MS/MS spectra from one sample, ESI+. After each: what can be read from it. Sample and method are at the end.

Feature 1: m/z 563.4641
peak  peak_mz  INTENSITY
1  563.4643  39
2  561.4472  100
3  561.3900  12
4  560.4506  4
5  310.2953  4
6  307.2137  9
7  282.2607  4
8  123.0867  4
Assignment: Formula candidates: C30H63N2O7+ (41% of fragment height). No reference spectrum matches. RT 7.7 min.

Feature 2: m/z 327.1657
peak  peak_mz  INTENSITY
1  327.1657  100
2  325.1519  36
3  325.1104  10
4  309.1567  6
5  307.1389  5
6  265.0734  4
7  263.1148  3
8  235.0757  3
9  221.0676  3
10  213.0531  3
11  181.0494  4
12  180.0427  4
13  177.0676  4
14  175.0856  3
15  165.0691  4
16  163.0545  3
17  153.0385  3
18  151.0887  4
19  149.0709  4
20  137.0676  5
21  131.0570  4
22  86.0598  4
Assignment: Small ions: 86.0598 C4H8NO+. No formula scored well. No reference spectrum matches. RT 2.8 min.

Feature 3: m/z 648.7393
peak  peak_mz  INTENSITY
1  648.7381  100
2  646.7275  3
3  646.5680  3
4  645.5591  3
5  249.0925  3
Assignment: Best ion formula, uncertain: C45H94N+. RT 9.1 min.

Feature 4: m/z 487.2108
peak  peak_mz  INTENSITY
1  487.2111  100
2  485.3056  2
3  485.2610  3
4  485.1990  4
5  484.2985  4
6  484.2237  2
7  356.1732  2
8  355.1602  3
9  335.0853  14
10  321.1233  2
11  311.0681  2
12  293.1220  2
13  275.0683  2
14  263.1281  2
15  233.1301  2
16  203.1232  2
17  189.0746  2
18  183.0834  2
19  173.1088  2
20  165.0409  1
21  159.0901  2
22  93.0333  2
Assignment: Small ions: 165.0409 C6H5N4O2+, 93.0333 C6H5O+. No formula scored well. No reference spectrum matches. RT 3.0 min.

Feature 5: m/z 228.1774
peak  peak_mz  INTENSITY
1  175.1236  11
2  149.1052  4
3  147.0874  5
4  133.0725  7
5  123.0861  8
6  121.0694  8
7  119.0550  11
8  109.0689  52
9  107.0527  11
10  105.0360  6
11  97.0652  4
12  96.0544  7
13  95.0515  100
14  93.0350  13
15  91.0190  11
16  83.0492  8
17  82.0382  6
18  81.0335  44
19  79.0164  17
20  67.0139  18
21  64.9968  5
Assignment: No formula scored well. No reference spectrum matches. RT 5.7 min.

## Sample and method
Organism or sample type: Trachymyrmex septentrionalis and its fungal garden
Acquired on: impact HD
Study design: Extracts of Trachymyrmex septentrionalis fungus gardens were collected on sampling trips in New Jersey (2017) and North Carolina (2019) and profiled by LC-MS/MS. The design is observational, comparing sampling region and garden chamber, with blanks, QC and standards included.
This injection: extract: dichloromethane:methanol 2:1; latitude and longitude as deposited: 35.86 N, 78.76 W; material: fungus garden
Data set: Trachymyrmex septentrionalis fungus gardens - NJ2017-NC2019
